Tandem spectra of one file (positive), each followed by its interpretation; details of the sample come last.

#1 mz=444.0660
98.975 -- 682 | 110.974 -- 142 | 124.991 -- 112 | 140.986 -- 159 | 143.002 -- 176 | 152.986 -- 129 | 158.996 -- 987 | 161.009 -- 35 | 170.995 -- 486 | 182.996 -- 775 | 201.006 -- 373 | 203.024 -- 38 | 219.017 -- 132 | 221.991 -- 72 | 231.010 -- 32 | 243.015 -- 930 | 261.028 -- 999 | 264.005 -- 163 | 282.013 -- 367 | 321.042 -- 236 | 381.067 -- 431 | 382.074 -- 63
Precursor loses C6H10O5 to 282.013, C6H12O6 to 264.005. Retention time: 41 s.

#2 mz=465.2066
85.030 -- 21 | 98.061 -- 88 C5H8NO+ | 99.043 -- 38 C5H7O2+ | 116.071 -- 66 C5H10NO2+ | 126.059 -- 32 | 138.055 -- 45 C7H8NO2+ | 152.071 -- 47 C8H10NO2+ | 176.066 -- 20 | 188.092 -- 42 C8H14NO4+ | 205.092 -- 44 | 208.103 -- 22 | 218.081 -- 51 C12H12NO3+ | 235.107 -- 172 C12H15N2O3+ | 238.108 -- 26 C12H16NO4+ | 250.105 -- 81 | 285.144 -- 51 C13H21N2O5+ | 285.171 -- 29 C15H25O5+ | 303.156 -- 648 C13H23N2O6+ | 429.191 -- 24 | 447.175 -- 24 | 447.194 -- 28 C19H31N2O10+ loss of H2O | 465.206 -- 999 C19H33N2O11+ (precursor)
[M+H]+ of C19H32N2O11; a weak lead is COC1=C(NC(CCC(N)=O)COC2OC(CO)C(O)C(O)C2O)CC(O)(CO)CC1=O or something close to it. Retention time: 43 s.
Candidates for C19H32N2O11 [M+H]+, with the chance of each: 38% COC1=C(NC(CCC(N)=O)COC2OC(CO)C(O)C(O)C2O)CC(O)(CO)CC1=O; 18% COC1=C(NC(CCC(N)=O)COC2C(CO)OC(O)C(O)C2O)CC(O)(CO)CC1=O; 3% COC1=C(NC(CO)CCC(N)=O)CC(CO)(OC2C(CO)OC(O)C(O)C2O)CC1=O; 41% not listed

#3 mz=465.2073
71.048 -- 53 C4H7O+ | 85.031 -- 43 | 98.060 -- 112 C5H8NO+ | 98.975 -- 22 | 99.045 -- 28 C5H7O2+ | 116.078 -- 10 | 138.056 -- 44 C7H8NO2+ | 144.069 -- 30 | 171.001 -- 8 | 176.070 -- 33 C10H10NO2+ | 183.005 -- 26 | 186.111 -- 39 C9H16NO3+ | 187.082 -- 26 | 203.139 -- 36 C9H19N2O3+ | 218.078 -- 92 | 234.109 -- 29 | 235.109 -- 86 C12H15N2O3+ | 250.103 -- 40 | 303.154 -- 624 C13H23N2O6+ | 465.208 -- 999 C19H33N2O11+ (precursor)
[M+H]+ of C19H32N2O11; a weak lead is COC1=C(NC(CCC(N)=O)COC2OC(CO)C(O)C(O)C2O)CC(O)(CO)CC1=O or something close to it. Retention time: 44 s.
Candidates for C19H32N2O11 [M+H]+, with the chance of each: 38% COC1=C(NC(CCC(N)=O)COC2OC(CO)C(O)C(O)C2O)CC(O)(CO)CC1=O; 18% COC1=C(NC(CCC(N)=O)COC2C(CO)OC(O)C(O)C2O)CC(O)(CO)CC1=O; 3% COC1=C(NC(CO)CCC(N)=O)CC(CO)(OC2C(CO)OC(O)C(O)C2O)CC1=O; 41% not listed

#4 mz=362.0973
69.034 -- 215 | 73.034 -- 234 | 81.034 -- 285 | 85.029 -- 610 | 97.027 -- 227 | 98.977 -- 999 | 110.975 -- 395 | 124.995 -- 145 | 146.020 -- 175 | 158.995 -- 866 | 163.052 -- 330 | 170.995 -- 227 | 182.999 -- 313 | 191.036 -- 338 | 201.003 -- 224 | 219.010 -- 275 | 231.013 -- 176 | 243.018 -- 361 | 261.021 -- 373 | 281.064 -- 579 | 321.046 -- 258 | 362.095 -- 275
Small ions: 85.029 C4H5O2+. Retention time: 44 s.

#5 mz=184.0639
44.054 -- 46 | 45.036 -- 50 | 45.060 -- 17 | 56.051 -- 13 | 58.069 -- 55 | 59.075 -- 26 | 60.084 -- 213 | 71.076 -- 27 | 71.954 -- 38 | 86.098 -- 71 | 101.949 -- 135 | 104.107 -- 999 C5H14NO+ loss of SO3 | 184.063 -- 182 C5H14NO4S+ (precursor)
Tentatively choline sulfate, C[N+](C)(C)CCOS(=O)(=O)[O-] (C5H14NO4S, [M]+). Likely class: Organic sulfuric acids and derivatives. Retention time: 45 s.
Candidates for C5H13NO4S [M]+, with the chance of each: 69% choline sulfate, C[N+](C)(C)CCOS(=O)(=O)[O-]; 31% not listed

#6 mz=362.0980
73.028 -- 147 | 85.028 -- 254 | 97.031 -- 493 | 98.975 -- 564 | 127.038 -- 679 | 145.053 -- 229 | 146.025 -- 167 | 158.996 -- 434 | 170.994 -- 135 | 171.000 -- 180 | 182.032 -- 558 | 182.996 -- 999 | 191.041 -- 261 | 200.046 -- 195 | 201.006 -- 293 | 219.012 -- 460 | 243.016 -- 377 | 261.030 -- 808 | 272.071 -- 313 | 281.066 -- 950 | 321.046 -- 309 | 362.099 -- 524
Precursor loses C6H10O5 to 200.046. Small ions: 73.028 C3H5O2+. Retention time: 45 s.

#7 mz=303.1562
55.020 -- 80 | 71.050 -- 317 C4H7O+ | 98.061 -- 213 C5H8NO+ | 99.042 -- 410 | 110.059 -- 113 | 116.072 -- 232 C5H10NO2+ | 188.096 -- 246 | 218.078 -- 53 | 235.099 -- 165 | 250.117 -- 170 | 303.154 -- 999 C13H23N2O6+ (precursor)
Ion formula C13H23N2O6+; adduct and structure open. Likely class: Carboxylic acids and derivatives. A better scan would help confirm this. Retention time: 56 s.

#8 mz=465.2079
71.051 -- 34 C4H7O+ | 85.029 -- 21 | 98.060 -- 79 C5H8NO+ | 99.044 -- 36 C5H7O2+ | 116.073 -- 43 | 138.057 -- 21 | 148.072 -- 28 | 152.071 -- 28 | 176.071 -- 33 C10H10NO2+ | 178.092 -- 52 | 188.094 -- 53 | 203.143 -- 32 | 208.101 -- 23 | 210.113 -- 33 C11H16NO3+ | 218.078 -- 60 | 235.106 -- 130 C12H15N2O3+ | 250.107 -- 70 C13H16NO4+ | 268.117 -- 22 | 278.124 -- 34 C11H20NO7+ | 285.147 -- 77 C13H21N2O5+ | 303.156 -- 811 C13H23N2O6+ | 465.208 -- 999 C19H33N2O11+ (precursor)
[M+H]+ of C19H32N2O11; a weak lead is COC1=C(NC(CCC(N)=O)COC2OC(CO)C(O)C(O)C2O)CC(O)(CO)CC1=O or something close to it. Retention time: 57 s.
Candidates for C19H32N2O11 [M+H]+, with the chance of each: 38% COC1=C(NC(CCC(N)=O)COC2OC(CO)C(O)C(O)C2O)CC(O)(CO)CC1=O; 18% COC1=C(NC(CCC(N)=O)COC2C(CO)OC(O)C(O)C2O)CC(O)(CO)CC1=O; 3% COC1=C(NC(CO)CCC(N)=O)CC(CO)(OC2C(CO)OC(O)C(O)C2O)CC1=O; 41% not listed

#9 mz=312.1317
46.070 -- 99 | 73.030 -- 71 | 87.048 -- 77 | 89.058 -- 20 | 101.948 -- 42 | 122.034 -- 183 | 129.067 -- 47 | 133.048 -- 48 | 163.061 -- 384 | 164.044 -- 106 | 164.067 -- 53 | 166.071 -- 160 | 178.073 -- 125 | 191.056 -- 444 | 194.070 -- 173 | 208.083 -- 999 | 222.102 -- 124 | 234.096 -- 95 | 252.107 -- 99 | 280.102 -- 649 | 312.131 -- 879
Small ions: 73.030 C3H5O2+. Retention time: 125 s.

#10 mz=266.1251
56.974 -- 26 | 84.960 -- 47 | 91.026 -- 33 | 101.949 -- 35 | 108.058 -- 47 | 115.080 -- 73 | 119.022 -- 75 | 133.046 -- 26 | 134.036 -- 40 | 136.061 -- 153 C5H6N5+ | 147.071 -- 83 | 148.050 -- 28 | 159.066 -- 43 C8H7N4+ | 164.046 -- 29 | 175.061 -- 227 C8H7N4O+ loss of C3H9NO2 | 203.059 -- 179 | 205.101 -- 65 | 206.105 -- 301 C9H12N5O+ loss of C2H4O2 | 217.093 -- 50 | 218.104 -- 67 C10H12N5O+ loss of CH4O2 | 234.098 -- 999 C10H12N5O2+ loss of CH4O | 266.125 -- 466 C11H16N5O3+ (precursor)
Likely formula C11H15N5O3 ([M+H]+, ion C11H16N5O3+). Retention time: 127 s.

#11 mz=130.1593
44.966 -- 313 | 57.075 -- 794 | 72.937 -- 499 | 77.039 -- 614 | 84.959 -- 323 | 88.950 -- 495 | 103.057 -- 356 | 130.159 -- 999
Tentative composition C8H20N+. Some main peaks are unassigned, so the spectrum may be mixed. Retention time: 137 s.

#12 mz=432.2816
45.035 -- 182 C2H5O+ | 45.043 -- 26 | 89.060 -- 824 C4H9O2+ (piece *CCOCCO) | 133.087 -- 848 C6H13O3+ (piece *CCOCCOCCO) | 148.015 -- 63 | 177.111 -- 206 C8H17O4+ (piece *CCOCCOCCOCCO) | 326.016 -- 93 | 415.239 -- 315 | 415.258 -- 999 C18H39O10+ loss of NH3 | 432.283 -- 161 C18H42NO10+ (precursor)
Likely Nonaethylene glycol, OCCOCCOCCOCCOCCOCCOCCOCCOCCO (C18H38O10, [M+NH4]+). Likely class: Organooxygen compounds. Retention time: 137 s.
Candidates for C18H38O10 [M+NH4]+, with the chance of each: 84% Nonaethylene glycol, OCCOCCOCCOCCOCCOCCOCCOCCOCCO; 16% not listed

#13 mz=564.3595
45.036 -- 71 | 46.073 -- 27 | 73.070 -- 23 | 89.061 -- 309 C4H9O2+ | 133.088 -- 410 C6H13O3+ | 177.113 -- 124 C8H17O4+ | 415.253 -- 54 C18H39O10+ | 547.282 -- 31 | 547.332 -- 999 C24H51O13+ loss of NH3 | 564.363 -- 331 C24H54NO13+ (precursor)
Tentatively dodecaethylene glycol, OCCOCCOCCOCCOCCOCCOCCOCCOCCOCCOCCOCCO (C24H50O13, [M+NH4]+). Likely class: Organooxygen compounds. Retention time: 152 s.
Candidates for C24H50O13 [M+NH4]+, with the chance of each: 63% dodecaethylene glycol, OCCOCCOCCOCCOCCOCCOCCOCCOCCOCCOCCOCCO; 37% not listed

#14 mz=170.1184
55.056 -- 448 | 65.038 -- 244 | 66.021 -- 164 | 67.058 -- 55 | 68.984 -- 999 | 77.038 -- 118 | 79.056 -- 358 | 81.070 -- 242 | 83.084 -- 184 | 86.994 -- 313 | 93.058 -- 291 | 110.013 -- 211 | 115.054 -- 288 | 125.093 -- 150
Likely formula C9H15NO2 ([M+H]+, ion C9H16NO2+). Some main peaks are unassigned, so the spectrum may be mixed. Retention time: 155 s.

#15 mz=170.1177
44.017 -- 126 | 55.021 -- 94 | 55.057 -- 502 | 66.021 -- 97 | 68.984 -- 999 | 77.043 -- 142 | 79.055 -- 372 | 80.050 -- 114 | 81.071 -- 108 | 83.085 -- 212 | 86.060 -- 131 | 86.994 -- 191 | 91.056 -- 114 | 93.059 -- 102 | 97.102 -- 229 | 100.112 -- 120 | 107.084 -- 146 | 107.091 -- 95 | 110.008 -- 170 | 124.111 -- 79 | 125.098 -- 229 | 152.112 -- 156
Likely formula C9H15NO2 ([M+H]+, ion C9H16NO2+). Some main peaks are unassigned, so the spectrum may be mixed. Retention time: 157 s.

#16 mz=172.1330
41.042 -- 155 | 43.057 -- 38 | 44.017 -- 57 | 53.042 -- 40 | 55.057 -- 254 | 65.039 -- 114 C5H5+ | 67.056 -- 999 C5H7+ | 70.980 -- 89 | 77.038 -- 79 C6H5+ loss of C3H13NO2 | 79.053 -- 94 C6H7+ loss of C3H11NO2 | 81.072 -- 251 | 83.085 -- 78 C6H11+ loss of C3H7NO2 | 84.960 -- 261 | 91.057 -- 131 | 95.085 -- 76 C7H11+ loss of C2H7NO2 | 109.101 -- 731 C8H13+ loss of CH5NO2 | 111.079 -- 49 | 119.083 -- 51 | 137.092 -- 92 | 155.108 -- 68 C9H15O2+ loss of NH3 | 156.077 -- 44 | 157.088 -- 39
Ion formula C9H18NO2+; adduct and structure open. A better scan would help confirm this. Retention time: 158 s.

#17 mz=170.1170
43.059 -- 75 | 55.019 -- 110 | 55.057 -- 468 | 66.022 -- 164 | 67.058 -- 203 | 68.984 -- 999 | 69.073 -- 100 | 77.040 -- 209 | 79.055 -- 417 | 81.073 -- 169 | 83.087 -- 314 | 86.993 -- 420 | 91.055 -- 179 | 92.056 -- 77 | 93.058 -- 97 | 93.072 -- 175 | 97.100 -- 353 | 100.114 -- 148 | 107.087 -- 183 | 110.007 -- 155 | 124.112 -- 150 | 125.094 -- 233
Likely formula C9H15NO2 ([M+H]+, ion C9H16NO2+). Some main peaks are unassigned, so the spectrum may be mixed. Retention time: 159 s.

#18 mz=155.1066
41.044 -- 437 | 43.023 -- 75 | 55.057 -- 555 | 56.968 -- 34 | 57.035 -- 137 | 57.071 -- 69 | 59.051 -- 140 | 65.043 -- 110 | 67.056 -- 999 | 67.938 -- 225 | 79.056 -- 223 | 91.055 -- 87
Ion formula C9H15O2+; adduct and structure open. A better scan would help confirm this. Some main peaks are unassigned, so the spectrum may be mixed. Retention time: 162 s.

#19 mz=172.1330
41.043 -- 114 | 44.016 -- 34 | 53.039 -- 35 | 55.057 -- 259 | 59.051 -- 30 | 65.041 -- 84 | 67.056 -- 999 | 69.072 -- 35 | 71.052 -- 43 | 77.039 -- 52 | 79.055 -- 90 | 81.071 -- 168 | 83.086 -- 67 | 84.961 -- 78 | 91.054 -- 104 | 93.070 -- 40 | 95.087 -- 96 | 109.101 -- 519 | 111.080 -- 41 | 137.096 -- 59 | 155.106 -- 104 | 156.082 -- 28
Ion formula C9H18NO2+; adduct and structure open. Some main peaks are unassigned, so the spectrum may be mixed. Retention time: 162 s.

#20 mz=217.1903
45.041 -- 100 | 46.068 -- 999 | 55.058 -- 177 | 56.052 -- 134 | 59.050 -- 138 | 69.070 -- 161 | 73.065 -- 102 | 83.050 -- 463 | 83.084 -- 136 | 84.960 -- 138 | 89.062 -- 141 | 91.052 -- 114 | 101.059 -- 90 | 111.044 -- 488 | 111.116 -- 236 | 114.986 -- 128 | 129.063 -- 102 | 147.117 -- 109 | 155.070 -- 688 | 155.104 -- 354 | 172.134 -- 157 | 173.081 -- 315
Precursor loses C2H7N to 172.134. Small ions: 111.116 C8H15+, 83.084 C6H11+, 69.070 C5H9+, 59.050 C3H7O+. Retention time: 162 s.

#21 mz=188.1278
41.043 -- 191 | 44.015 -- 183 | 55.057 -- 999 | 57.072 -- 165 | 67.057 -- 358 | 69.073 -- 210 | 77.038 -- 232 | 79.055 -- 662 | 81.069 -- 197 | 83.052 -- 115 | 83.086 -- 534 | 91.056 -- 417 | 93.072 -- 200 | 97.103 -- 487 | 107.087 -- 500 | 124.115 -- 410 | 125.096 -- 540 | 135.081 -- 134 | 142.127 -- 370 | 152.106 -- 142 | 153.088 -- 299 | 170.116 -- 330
Ion formula C9H18NO3+; adduct and structure open. A better scan would help confirm this. Retention time: 165 s.

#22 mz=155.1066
41.045 -- 204 | 43.060 -- 57 | 55.057 -- 332 | 65.038 -- 47 C5H5+ loss of C4H10O2 | 65.044 -- 93 | 67.056 -- 999 C5H7+ loss of C4H8O2 | 79.055 -- 321 C6H7+ loss of C3H8O2 | 81.070 -- 130 C6H9+ loss of C3H6O2 | 91.055 -- 152 C7H7+ loss of C2H8O2 | 109.099 -- 30
Likely formula C9H14O2 ([M+H]+, ion C9H15O2+). Retention time: 165 s.

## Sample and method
Source given for the study: unidentified soil organisms
Mass spectrometer: TripleTOF 5600
Material: soil
Method: positive mode, TripleTOF 5600
Dataset: Nitrogen deposition soil samples
